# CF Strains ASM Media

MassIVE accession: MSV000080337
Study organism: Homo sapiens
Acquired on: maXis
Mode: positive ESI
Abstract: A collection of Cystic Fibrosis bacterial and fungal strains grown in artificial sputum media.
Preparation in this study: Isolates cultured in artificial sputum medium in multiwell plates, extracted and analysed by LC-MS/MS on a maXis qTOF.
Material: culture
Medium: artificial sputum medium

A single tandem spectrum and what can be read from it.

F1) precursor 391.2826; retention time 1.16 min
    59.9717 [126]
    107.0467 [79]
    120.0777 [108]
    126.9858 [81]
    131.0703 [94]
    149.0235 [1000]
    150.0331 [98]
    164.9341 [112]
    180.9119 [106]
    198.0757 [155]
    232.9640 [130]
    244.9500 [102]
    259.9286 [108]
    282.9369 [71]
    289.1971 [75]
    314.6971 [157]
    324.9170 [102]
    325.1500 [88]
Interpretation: [M+H]+ of C24H38O4; a weak lead is Dioctyl Phthalate, CCCCCCCCOC(=O)c1ccccc1C(=O)OCCCCCCCC or something close to it.
Assigned peaks: m/z 131.0703 C6H11O3+; m/z 149.0235 C8H5O3+; m/z 289.1971 C22H25+
